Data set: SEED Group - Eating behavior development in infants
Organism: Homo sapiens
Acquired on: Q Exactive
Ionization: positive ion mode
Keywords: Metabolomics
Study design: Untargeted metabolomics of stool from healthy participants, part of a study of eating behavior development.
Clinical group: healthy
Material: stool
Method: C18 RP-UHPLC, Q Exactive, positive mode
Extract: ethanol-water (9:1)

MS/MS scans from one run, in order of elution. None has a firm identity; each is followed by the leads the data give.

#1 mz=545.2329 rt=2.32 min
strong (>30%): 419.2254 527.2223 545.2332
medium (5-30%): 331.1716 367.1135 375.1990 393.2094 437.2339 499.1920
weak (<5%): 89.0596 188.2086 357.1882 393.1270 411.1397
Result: Likely formula C23H34N6O8 ([M+Na]+, ion C23H34N6NaO8+). This ion alone may not settle the call. Confidence 0.81.

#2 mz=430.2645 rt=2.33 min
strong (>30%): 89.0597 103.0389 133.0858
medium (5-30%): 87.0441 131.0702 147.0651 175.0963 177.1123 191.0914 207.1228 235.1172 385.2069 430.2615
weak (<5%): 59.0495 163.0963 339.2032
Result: [M+NH4]+ of C18H36O10; best candidate, uncertain: CCOC(=O)COCCOCCOCCOCCOCCOCCOCCO. Likely class: Carboxylic acids and derivatives. Confidence 0.69.
Possible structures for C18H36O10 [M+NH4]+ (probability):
- 0.69 CCOC(=O)COCCOCCOCCOCCOCCOCCOCCO
- 0.05 COC(=O)CCOCCOCCOCCOCCOCCOCCOCCO
- 0.26 something else

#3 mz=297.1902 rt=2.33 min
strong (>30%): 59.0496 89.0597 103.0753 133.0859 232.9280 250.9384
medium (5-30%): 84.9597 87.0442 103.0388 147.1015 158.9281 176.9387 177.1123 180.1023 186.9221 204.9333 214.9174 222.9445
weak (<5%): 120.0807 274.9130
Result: [M+H]+ of C13H28O7, probably hexaethylene glycol monomethyl ether, COCCOCCOCCOCCOCCOCCO. Confidence 0.72.
Possible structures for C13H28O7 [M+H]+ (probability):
- 0.72 hexaethylene glycol monomethyl ether, COCCOCCOCCOCCOCCOCCO
- 0.28 something else

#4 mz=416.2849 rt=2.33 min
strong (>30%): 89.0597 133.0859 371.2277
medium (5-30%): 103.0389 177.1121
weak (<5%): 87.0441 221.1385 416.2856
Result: Likely formula C18H38O9 ([M+NH4]+, ion C18H42NO9+). Likely class: Organooxygen compounds. Confidence 0.84.
Possible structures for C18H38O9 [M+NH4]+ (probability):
- 0.41 3,6,9,12,15,18,21,24-octaoxahexacosan-1-ol, CCOCCOCCOCCOCCOCCOCCOCCOCCO
- 0.59 something else

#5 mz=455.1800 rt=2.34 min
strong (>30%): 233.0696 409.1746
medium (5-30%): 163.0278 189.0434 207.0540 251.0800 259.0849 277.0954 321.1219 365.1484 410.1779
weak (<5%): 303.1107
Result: Reads as metal adduct ion. Confidence 0.56.

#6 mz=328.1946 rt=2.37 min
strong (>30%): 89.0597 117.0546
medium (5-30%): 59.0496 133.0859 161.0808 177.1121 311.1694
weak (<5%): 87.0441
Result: [M+NH4]+ of C13H26O8, probably COC(=O)COCCOCCOCCOCCOCCO. Likely class: Carboxylic acids and derivatives. Confidence 0.72.
Possible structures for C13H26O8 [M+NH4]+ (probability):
- 0.72 COC(=O)COCCOCCOCCOCCOCCO
- 0.28 something else

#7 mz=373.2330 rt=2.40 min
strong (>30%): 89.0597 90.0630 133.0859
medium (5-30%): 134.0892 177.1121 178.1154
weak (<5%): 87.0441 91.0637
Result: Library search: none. No confident formula. Small ions: 89.0597 C4H9O2+. Often a marker: 89.0597 (polyethylene glycol unit); isomers are possible.

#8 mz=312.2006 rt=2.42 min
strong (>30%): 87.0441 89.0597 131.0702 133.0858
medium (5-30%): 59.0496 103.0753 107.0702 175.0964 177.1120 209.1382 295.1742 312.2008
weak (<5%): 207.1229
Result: Likely formula C13H26O7 ([M+NH4]+, ion C13H30NO7+). Confidence 0.80.
Possible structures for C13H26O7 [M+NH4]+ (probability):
- 0.29 COCCOCCOCCOCCOCCC(=O)OC
- 0.04 OCCOCCOCCOCCOCCOCC1CO1
- 0.04 COCCOCCOCCOCCOCCOCC=O
- 0.63 something else
